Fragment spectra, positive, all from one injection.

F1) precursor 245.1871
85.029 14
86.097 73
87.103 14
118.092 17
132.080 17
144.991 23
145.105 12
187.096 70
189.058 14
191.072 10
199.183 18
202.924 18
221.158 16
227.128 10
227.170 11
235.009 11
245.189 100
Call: Neutral losses: CH2O2 to 199.183. By mass alone: 86.097 C5H12N+, 85.029 C4H5O2+. Often a marker: 86.097 (leucine or isoleucine immonium); isomers are possible. RT 183 s.

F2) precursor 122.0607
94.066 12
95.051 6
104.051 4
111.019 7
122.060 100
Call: C7H8NO+; most likely C7H7NO as [M+H]+. No structure assigned. (p = 0.89). RT 186 s.
Annotated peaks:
  94.066 = C6H8N+ (loss of CO)
  104.051 = C7H6N+ (loss of H2O)
  122.060 = C7H8NO+ (precursor)
Chance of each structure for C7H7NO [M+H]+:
  Formanilide, O=CNc1ccccc1: 34%
  6-iminocyclohexa-1,3-diene-1-carbaldehyde, N=C1CC=CC=C1C=O: 5%
  none of these: 61%

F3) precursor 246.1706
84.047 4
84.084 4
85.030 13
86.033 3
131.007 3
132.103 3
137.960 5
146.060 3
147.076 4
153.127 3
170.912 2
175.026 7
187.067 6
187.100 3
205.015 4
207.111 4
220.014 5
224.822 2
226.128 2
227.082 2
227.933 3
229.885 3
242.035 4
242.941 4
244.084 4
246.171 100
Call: Ion formula probably C12H24NO4+. RT 187 s.

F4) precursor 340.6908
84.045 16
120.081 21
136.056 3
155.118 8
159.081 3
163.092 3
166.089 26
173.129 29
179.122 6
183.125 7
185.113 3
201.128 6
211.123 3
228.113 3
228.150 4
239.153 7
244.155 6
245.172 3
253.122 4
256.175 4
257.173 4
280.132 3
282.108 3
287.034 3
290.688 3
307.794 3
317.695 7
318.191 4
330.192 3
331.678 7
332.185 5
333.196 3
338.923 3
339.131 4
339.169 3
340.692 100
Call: By mass alone: 120.081 C8H10N+, 84.045 C4H6NO+. Often a marker: 120.081 (phenylalanine immonium), 84.045 (glutamate or glutamine fragment); isomers are possible. RT 201 s.

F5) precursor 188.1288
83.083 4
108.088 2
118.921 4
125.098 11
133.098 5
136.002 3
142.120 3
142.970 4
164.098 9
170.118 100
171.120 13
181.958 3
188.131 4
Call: Ion formula probably C9H18NO3+. Another ion of the same compound would help confirm this. (p = 0.75). RT 215 s.
Annotated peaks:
  125.098 = C8H13O+ (loss of CH5NO2)
  170.118 = C9H16NO2+ (loss of H2O)
  188.131 = C9H18NO3+ (precursor)

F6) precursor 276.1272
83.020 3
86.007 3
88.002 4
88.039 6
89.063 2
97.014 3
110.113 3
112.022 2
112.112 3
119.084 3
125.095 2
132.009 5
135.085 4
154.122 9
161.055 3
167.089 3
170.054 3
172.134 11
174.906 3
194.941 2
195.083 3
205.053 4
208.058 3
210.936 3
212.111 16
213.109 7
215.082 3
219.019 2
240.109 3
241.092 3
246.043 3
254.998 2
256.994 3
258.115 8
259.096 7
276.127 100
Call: Ion formula probably C12H22NO4S+. A better scan would help confirm this. RT 227 s.

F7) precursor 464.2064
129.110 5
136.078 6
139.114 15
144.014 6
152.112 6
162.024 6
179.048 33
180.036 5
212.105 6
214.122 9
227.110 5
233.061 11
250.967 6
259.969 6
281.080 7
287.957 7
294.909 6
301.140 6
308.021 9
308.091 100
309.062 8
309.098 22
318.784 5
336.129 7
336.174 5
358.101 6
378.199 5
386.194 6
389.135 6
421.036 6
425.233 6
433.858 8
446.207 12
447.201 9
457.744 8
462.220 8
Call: The ion is C19H34N3O8S+. A better scan would help confirm this. RT 234 s.

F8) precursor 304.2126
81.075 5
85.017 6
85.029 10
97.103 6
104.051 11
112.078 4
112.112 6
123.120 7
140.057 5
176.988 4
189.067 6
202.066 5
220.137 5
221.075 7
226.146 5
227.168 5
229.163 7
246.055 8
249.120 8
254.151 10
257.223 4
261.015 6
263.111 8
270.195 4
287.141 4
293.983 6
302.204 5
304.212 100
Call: Ion formula probably C15H30NO5+. A better scan would help confirm this. RT 235 s.

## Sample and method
Organism: Mus musculus
Instrument: maXis
Study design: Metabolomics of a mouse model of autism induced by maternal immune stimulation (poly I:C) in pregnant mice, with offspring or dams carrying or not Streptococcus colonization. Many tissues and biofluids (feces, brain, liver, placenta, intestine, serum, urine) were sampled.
Sample: material: colon; treatment: saline, Streptococcus
Study: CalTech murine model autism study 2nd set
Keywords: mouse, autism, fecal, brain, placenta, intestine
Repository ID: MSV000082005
